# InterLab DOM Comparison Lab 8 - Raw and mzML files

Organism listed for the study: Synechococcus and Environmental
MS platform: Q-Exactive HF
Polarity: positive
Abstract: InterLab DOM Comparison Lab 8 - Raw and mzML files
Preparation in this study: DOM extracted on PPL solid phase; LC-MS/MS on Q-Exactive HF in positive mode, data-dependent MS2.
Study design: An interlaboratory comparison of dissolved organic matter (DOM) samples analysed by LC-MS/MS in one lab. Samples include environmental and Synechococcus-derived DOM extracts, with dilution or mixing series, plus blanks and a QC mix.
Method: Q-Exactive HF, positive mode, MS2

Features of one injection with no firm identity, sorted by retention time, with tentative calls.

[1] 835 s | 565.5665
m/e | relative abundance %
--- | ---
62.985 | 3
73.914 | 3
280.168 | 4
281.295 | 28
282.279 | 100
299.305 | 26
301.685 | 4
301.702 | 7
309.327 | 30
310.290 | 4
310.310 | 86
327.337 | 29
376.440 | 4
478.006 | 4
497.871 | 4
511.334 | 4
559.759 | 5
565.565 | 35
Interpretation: [M+H]+ of C36H72N2O2; probably N-[2-(hexadecanoylamino)ethyl]octadecanamide, CCCCCCCCCCCCCCCCCC(=O)NCCNC(=O)CCCCCCCCCCCCCCC or a near isomer. Class: Fatty Acyls.
Peak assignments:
- 281.295 C18H37N2+
- 282.279 C18H36NO+
- 309.327 C20H41N2+
- 310.310 C20H40NO+
- 565.565 precursor
Ranked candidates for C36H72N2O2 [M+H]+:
- N-[2-(hexadecanoylamino)ethyl]octadecanamide, CCCCCCCCCCCCCCCCCC(=O)NCCNC(=O)CCCCCCCCCCCCCCC (0.72)
- none of these (0.28)

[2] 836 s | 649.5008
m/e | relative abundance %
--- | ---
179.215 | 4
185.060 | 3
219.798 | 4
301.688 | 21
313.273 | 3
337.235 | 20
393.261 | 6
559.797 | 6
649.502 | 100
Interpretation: Ion formula probably C37H70NaO7+. This scan alone may not settle the call.

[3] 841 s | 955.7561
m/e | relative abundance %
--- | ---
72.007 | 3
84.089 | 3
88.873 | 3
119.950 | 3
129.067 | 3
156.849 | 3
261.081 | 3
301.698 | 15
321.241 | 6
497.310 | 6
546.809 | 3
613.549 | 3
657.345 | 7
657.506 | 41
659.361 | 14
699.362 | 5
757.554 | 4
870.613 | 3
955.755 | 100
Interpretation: Ion formula probably C57H104NaO9+.
Peak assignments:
- 321.241 C18H34NaO3+
- 497.310 C25H46NaO8+
- 657.506 C39H70NaO6+
- 955.755 precursor

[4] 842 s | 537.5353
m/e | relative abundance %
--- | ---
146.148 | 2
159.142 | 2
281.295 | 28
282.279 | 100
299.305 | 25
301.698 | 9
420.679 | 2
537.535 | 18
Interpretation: [M+H]+ of C34H68N2O2; probably N-[2-(hexadecanoylamino)ethyl]hexadecanamide, CCCCCCCCCCCCCCCC(=O)NCCNC(=O)CCCCCCCCCCCCCCC or a near isomer. Class: Fatty Acyls.
Peak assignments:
- 281.295 C18H37N2+
- 282.279 C18H36NO+
- 299.305 C18H39N2O+
- 537.535 precursor
Ranked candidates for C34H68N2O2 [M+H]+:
- N-[2-(hexadecanoylamino)ethyl]hexadecanamide, CCCCCCCCCCCCCCCC(=O)NCCNC(=O)CCCCCCCCCCCCCCC (0.72)
- 2-hexyl-N-[2-(2-hexyldecanoylamino)ethyl]decanamide, CCCCCCCCC(CCCCCC)C(=O)NCCNC(=O)C(CCCCCC)CCCCCCCC (0.04)
- none of these (0.24)

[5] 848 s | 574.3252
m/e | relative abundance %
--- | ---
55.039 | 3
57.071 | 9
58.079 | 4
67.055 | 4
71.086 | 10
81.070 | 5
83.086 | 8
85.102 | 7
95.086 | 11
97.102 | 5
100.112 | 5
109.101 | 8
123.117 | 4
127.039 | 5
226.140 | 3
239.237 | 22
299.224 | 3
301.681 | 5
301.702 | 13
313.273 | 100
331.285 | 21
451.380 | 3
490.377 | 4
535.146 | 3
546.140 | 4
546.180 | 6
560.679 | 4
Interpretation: A weak lead: SQMG 16:0, C25H48O11S, [M+NH4]+.
Peak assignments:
- 57.071 C4H9+
- 71.086 C5H11+
- 81.070 C6H9+
- 83.086 C6H11+
- 85.102 C6H13+
- 95.086 C7H11+
- 97.102 C7H13+
- 109.101 C8H13+
- 127.039 C6H7O3+
- 239.237 C16H31O+
- 313.273 C19H37O3+
- 331.285 C19H39O4+

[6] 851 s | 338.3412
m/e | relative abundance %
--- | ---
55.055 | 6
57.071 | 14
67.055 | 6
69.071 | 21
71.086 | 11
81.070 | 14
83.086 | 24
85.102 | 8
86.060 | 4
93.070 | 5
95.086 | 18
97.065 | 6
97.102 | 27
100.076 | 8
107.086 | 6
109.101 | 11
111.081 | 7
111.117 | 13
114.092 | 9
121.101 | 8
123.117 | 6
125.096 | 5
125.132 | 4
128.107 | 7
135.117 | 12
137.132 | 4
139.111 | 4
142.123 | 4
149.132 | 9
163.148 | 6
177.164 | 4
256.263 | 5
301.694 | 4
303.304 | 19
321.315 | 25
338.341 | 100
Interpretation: Likely formula C22H43NO ([M+H]+, ion C22H44NO+). Class: Fatty Acyls.
Peak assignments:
- 55.055 C4H7+
- 57.071 C4H9+
- 67.055 C5H7+
- 69.071 C5H9+
- 71.086 C5H11+
- 81.070 C6H9+
- 83.086 C6H11+
- 85.102 C6H13+
- 86.060 C4H8NO+
- 93.070 C7H9+
- 95.086 C7H11+
- 97.065 C6H9O+
- 97.102 C7H13+
- 100.076 C5H10NO+
- 107.086 C8H11+
- 109.101 C8H13+
- 111.081 C7H11O+
- 111.117 C8H15+
- 114.092 C6H12NO+
- 121.101 C9H13+
- 123.117 C9H15+
- 125.096 C8H13O+
- 125.132 C9H17+
- 128.107 C7H14NO+
- 135.117 C10H15+
- 137.132 C10H17+
- 139.111 C9H15O+
- 142.123 C8H16NO+
- 149.132 C11H17+
- 163.148 C12H19+
- 177.164 C13H21+
- 256.263 C16H34NO+
- 303.304 C22H39+
- 321.315 C22H41O+
- 338.341 precursor

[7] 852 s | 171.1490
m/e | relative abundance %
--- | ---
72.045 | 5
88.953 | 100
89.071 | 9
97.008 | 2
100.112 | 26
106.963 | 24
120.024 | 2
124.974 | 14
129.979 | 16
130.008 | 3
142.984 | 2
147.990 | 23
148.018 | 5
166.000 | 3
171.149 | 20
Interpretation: Ion formula C9H19N2O+; adduct and structure open. This scan alone may not settle the call. Much of the strong signal is not assigned to this ion.

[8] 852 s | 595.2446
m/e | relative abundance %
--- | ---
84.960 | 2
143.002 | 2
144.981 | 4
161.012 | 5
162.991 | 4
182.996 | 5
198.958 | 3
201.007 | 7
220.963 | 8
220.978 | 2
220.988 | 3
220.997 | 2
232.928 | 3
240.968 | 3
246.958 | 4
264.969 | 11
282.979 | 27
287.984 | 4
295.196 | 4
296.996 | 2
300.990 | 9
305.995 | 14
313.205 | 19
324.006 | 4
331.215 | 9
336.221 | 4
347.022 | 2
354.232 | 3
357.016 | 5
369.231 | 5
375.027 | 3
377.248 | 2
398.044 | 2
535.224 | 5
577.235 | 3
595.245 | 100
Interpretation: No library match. No confident formula. Losses from the precursor: H2O to 577.235, C2H4O2 to 535.224.

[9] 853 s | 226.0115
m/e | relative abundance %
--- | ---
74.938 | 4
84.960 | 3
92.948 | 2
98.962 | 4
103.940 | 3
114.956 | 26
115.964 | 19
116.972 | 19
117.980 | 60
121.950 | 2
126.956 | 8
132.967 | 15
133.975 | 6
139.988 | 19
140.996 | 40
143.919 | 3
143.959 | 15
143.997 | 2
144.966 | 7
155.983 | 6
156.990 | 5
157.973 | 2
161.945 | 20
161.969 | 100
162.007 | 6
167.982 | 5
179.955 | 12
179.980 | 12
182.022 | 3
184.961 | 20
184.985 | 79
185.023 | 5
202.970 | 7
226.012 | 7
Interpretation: Reads as inorganic or metal-containing ion.

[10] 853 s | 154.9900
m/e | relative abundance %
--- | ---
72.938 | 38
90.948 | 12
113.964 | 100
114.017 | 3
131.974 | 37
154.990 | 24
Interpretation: Reads as inorganic or metal-containing ion.

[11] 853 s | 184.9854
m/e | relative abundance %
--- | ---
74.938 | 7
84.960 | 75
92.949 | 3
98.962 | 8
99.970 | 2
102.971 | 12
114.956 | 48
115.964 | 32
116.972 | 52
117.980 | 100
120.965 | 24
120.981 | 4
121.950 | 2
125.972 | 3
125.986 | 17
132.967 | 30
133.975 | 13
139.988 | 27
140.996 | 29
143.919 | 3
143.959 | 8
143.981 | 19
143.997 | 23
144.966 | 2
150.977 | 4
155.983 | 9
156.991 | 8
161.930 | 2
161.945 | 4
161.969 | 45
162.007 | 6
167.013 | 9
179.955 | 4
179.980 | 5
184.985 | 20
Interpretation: Reads as inorganic or metal-containing ion.

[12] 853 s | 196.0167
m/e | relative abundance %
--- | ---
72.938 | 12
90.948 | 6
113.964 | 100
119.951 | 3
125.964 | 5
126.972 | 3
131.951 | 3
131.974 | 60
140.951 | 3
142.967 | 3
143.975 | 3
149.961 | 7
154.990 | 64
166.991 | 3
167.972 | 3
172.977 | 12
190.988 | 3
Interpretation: Reads as inorganic or metal-containing ion.

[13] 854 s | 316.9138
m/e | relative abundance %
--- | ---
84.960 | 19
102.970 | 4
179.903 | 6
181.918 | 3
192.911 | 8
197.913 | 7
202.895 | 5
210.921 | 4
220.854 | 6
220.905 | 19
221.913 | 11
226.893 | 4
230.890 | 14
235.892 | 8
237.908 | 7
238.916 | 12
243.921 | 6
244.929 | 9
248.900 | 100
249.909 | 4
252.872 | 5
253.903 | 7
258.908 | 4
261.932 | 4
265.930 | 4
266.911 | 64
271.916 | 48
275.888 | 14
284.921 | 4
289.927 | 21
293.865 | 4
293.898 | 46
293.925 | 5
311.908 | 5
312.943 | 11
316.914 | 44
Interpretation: Reads as inorganic or metal-containing ion.

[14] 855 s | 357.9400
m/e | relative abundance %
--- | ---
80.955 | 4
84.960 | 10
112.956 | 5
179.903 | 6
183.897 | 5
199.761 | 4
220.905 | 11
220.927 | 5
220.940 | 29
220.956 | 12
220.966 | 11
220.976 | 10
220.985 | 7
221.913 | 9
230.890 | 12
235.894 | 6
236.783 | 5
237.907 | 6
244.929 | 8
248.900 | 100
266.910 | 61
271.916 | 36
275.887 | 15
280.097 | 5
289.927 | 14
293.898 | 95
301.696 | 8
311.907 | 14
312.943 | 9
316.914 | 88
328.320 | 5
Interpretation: Reads as inorganic or metal-containing ion.

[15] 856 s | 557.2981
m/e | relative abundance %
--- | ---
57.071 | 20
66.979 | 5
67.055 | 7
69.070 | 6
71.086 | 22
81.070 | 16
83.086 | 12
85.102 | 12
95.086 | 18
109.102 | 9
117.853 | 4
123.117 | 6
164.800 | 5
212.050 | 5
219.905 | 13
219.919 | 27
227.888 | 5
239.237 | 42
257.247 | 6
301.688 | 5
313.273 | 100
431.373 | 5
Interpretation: Likely the lipid SQMG 16:0 (C25H48O11S, [M+H]+).
Peak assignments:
- 57.071 C4H9+
- 67.055 C5H7+
- 69.070 C5H9+
- 71.086 C5H11+
- 81.070 C6H9+
- 83.086 C6H11+
- 85.102 C6H13+
- 95.086 C7H11+
- 109.102 C8H13+
- 123.117 C9H15+
- 239.237 C16H31O+
- 313.273 C19H37O3+

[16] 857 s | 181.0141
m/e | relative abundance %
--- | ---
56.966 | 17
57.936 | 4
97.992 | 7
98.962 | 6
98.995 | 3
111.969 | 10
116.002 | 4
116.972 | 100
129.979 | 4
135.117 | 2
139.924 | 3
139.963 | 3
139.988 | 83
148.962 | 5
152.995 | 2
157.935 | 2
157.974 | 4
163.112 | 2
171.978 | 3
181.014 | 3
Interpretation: Reads as inorganic or metal-containing ion.
